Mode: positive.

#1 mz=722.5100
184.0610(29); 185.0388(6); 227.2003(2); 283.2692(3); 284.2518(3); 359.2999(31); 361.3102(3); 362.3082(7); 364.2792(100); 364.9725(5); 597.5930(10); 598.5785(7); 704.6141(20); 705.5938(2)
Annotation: The ion is C41H73NO7P+. A better scan would help confirm this. Estimated probability 0.93. tR 53.2 min.
Assigned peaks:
  184.0610 C8H10NO4+
  362.3082 C23H40NO2+

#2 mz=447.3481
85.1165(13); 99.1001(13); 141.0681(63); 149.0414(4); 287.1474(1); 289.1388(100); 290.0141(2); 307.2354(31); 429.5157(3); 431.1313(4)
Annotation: Ion formula probably C28H47O4+. Some main peaks are unassigned, so the spectrum may be mixed. tR 53.8 min.

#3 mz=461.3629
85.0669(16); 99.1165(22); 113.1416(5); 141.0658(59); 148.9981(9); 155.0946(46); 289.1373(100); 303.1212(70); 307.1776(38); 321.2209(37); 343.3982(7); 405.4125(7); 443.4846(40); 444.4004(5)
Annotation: The ion is C29H49O4+. A better scan would help confirm this. Some main peaks are unassigned, so the spectrum may be mixed. tR 54.0 min.

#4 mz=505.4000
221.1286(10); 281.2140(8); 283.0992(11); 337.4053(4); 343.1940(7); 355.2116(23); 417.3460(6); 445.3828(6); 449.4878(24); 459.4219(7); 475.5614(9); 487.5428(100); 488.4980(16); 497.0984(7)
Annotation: Ion formula probably C30H53N2O4+. A better scan would help confirm this. Some main peaks are unassigned, so the spectrum may be mixed. tR 54.1 min.

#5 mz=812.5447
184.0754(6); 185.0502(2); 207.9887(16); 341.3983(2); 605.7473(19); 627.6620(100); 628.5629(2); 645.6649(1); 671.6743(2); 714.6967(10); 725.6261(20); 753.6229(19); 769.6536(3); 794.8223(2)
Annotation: Ion formula probably C44H79NO10P+. Some main peaks are unassigned, so the spectrum may be mixed. tR 54.5 min.

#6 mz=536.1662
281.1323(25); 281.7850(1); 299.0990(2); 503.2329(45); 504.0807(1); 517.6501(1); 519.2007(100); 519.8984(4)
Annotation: Reads as siloxane background ion. A better scan would help confirm this. Estimated probability 0.93. tR 54.8 min.

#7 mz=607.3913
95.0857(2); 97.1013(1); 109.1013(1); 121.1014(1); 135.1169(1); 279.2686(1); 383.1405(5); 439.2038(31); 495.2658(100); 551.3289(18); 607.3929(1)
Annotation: C38H56O4P+; most likely C38H55O4P as [M+H]+. No structure assigned. Estimated probability 0.88. tR 54.8 min.
Candidates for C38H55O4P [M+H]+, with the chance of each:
  CC(C)(C)c1ccc(OP(=O)(Oc2ccc(C(C)(C)C)cc2C(C)(C)C)Oc2ccc(C(C)(C)C)cc2C(C)(C)C)cc1 (in silico), p=16%
  (2-tert-butylphenyl) bis(2,4-ditert-butylphenyl) phosphate, CC(C)(C)c1ccc(OP(=O)(Oc2ccccc2C(C)(C)C)Oc2ccc(C(C)(C)C)cc2C(C)(C)C)c(C(C)(C)C)c1, p=4%
  something else, p=80%
Assigned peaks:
  383.1405 C22H24O4P+
  439.2038 C26H32O4P+ (C12H24 lost)
  495.2658 C30H40O4P+ (C8H16 lost)
  551.3289 C34H48O4P+ (C4H8 lost)
  607.3929 precursor

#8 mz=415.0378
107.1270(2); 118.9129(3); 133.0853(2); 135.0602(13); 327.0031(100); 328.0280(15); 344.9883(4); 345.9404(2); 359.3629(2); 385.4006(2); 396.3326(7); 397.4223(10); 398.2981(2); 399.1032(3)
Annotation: Reads as inorganic or metal-containing ion. A better scan would help confirm this. Estimated probability 0.75. tR 54.9 min.

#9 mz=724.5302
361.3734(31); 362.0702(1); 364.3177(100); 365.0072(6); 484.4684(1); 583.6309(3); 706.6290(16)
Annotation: The ion is C41H75NO7P+. A better scan would help confirm this. tR 55.2 min.

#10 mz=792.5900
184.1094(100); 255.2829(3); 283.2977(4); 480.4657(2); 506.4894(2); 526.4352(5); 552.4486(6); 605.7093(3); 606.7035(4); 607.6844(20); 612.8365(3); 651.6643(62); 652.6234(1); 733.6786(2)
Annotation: Tentatively the lipid PC 38:4 (C46H84NO8P, [M+H-H2O]+). Estimated probability 0.51. tR 55.3 min.
Assigned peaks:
  184.1094 C6H19NO3P+
  283.2977 C19H39O+
  526.4352 C31H61NO3P+

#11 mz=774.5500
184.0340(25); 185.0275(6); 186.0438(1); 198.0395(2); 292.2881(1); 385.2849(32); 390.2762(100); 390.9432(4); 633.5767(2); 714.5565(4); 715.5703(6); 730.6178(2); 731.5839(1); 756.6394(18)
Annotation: The ion is C45H77NO7P+. Likely class: Glycerophospholipids. A better scan would help confirm this. Estimated probability 0.96. tR 55.6 min.
Assigned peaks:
  385.2849 C22H42O3P+
  390.2762 C20H41NO4P+

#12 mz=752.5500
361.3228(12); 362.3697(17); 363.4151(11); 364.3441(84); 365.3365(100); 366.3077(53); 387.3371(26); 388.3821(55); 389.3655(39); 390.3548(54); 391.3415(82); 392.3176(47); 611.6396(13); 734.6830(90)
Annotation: Ion formula probably C43H77NO7P+. What was isolated is the M+2 isotope of that ion. tR 55.8 min.

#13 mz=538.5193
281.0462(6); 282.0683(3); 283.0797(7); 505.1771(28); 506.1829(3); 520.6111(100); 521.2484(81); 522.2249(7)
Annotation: Ion formula probably C34H68NO3+. Some main peaks are unassigned, so the spectrum may be mixed. tR 55.8 min.

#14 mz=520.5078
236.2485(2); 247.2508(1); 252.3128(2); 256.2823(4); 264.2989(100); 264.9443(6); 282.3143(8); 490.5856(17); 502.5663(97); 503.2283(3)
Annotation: The ion is C34H66NO2+. A better scan would help confirm this. Some main peaks are unassigned, so the spectrum may be mixed. tR 56.0 min.

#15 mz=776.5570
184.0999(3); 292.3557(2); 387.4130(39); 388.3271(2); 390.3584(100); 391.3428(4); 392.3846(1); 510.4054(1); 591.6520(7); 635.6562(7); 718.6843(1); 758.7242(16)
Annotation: Tentatively the lipid PE 40:5 (C45H80NO8P, [M+H-H2O]+). Estimated probability 0.51. tR 56.0 min.
Assigned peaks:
  390.3584 C22H48NO4+

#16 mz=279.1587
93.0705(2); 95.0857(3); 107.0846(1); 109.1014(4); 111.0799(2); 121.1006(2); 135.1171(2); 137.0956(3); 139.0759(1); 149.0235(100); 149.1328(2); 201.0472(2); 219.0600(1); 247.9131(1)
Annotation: [M+H]+ of C16H22O4; a weak lead is Dibutyl phthalate, CCCCOC(=O)c1ccccc1C(=O)OCCCC or something close to it. Likely class: Benzene and substituted derivatives. Estimated probability 0.51. tR 56.0 min.
Candidates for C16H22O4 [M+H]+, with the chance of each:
  Dibutyl phthalate, CCCCOC(=O)c1ccccc1C(=O)OCCCC, p=51%
  Diisobutyl phthalate, CC(C)COC(=O)c1ccccc1C(=O)OCC(C)C, p=7%
  MEHP, CCCCC(CC)COC(=O)c1ccccc1C(=O)O, p=5%
  something else, p=37%
Assigned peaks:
  109.1014 C8H13+ (C8H10O4 lost)
  149.0235 C8H5O3+ (C8H18O lost)

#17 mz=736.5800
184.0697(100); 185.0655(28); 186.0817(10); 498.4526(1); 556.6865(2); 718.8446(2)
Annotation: Ion formula probably C40H83NO8P+. A better scan would help confirm this. tR 56.2 min.

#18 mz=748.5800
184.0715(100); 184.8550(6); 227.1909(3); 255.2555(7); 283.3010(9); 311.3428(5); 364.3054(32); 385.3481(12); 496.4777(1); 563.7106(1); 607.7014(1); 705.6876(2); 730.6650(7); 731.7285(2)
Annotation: Ion formula probably C41H83NO8P+. A better scan would help confirm this. tR 56.3 min.

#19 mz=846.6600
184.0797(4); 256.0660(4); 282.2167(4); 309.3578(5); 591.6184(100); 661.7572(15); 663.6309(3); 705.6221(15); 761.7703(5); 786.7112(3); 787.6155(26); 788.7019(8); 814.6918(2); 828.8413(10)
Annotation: Ion formula probably C54H88NO6+. A better scan would help confirm this. tR 56.3 min.

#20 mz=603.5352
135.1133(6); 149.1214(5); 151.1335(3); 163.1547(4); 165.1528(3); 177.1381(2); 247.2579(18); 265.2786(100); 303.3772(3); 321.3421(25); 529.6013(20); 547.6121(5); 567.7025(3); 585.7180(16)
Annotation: The ion is C39H71O4+. A better scan would help confirm this. Some main peaks are unassigned, so the spectrum may be mixed. tR 56.5 min.

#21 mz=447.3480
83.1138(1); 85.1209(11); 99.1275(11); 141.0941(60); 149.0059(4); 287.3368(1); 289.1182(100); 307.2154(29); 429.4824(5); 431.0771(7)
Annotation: Ion formula probably C28H47O4+. Some main peaks are unassigned, so the spectrum may be mixed. tR 56.9 min.

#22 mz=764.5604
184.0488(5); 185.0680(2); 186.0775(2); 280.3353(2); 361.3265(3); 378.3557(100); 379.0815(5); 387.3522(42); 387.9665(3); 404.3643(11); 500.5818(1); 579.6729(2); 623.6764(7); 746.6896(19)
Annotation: The ion is C44H79NO7P+. A better scan would help confirm this. Some main peaks are unassigned, so the spectrum may be mixed. tR 57.2 min.

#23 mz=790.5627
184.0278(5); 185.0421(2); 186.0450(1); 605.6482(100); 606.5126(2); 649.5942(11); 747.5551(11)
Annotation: Ion formula probably C42H81NO10P+. A better scan would help confirm this. Some main peaks are unassigned, so the spectrum may be mixed. tR 57.2 min.

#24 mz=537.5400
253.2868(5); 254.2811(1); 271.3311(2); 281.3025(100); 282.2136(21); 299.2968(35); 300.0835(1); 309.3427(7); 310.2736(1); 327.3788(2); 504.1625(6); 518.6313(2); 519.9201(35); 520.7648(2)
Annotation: Ion formula probably C34H69N2O2+. A better scan would help confirm this. Some main peaks are unassigned, so the spectrum may be mixed. tR 57.3 min.

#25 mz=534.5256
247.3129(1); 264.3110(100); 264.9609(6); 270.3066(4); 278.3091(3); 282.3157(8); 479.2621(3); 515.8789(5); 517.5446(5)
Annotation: The ion is C35H68NO2+. A better scan would help confirm this. Some main peaks are unassigned, so the spectrum may be mixed. tR 57.4 min.

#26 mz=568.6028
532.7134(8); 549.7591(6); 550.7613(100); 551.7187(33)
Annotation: The ion is C37H78NO2+. A better scan would help confirm this. tR 57.4 min.

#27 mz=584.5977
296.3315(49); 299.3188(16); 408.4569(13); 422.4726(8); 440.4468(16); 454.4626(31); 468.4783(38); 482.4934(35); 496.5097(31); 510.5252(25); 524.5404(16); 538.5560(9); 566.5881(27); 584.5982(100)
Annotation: Ion formula probably C37H78NO3+. Estimated probability 0.64. tR 57.4 min.
Assigned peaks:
  296.3315 C20H42N+
  408.4569 C28H58N+ (C9H20O3 lost)
  422.4726 C29H60N+ (C8H18O3 lost)
  440.4468 C28H58NO2+ (C9H20O lost)
  454.4626 C29H60NO2+ (C8H18O lost)
  468.4783 C30H62NO2+ (C7H16O lost)
  482.4934 C31H64NO2+ (C6H14O lost)
  496.5097 C32H66NO2+ (C5H12O lost)
  510.5252 C33H68NO2+ (C4H10O lost)
  524.5404 C34H70NO2+ (C3H8O lost)
  538.5560 C35H72NO2+ (C2H6O lost)
  566.5881 C37H76NO2+ (H2O lost)
  584.5982 precursor

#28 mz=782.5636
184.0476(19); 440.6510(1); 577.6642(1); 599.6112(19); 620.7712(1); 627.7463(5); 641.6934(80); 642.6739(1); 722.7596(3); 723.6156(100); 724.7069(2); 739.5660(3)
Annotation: The ion is C42H82NNaO8P+. A better scan would help confirm this. Some main peaks are unassigned, so the spectrum may be mixed. tR 57.5 min.

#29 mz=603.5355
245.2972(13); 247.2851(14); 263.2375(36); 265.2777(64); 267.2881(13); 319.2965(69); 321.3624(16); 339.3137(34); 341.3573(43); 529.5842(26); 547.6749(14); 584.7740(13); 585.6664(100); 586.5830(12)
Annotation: Ion formula probably C39H71O4+. tR 57.5 min.

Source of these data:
Organism: Homo sapiens
Mass spectrometer: LTQ Orbitrap Velos
Study design: Lipidomics of primary human lung fibroblasts infected with recombinant MERS coronavirus (icMERS-CoV) or mock-infected, sampled over a 0 to 48 h time course. The design aims to capture host lipid responses to infection.
Preparation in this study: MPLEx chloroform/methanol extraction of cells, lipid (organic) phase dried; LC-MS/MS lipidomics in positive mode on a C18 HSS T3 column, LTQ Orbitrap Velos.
Material: primary lung fibroblasts
Method: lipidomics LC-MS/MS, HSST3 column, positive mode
Treatment: icMERS-CoV infection
Time: 24 h
Dataset: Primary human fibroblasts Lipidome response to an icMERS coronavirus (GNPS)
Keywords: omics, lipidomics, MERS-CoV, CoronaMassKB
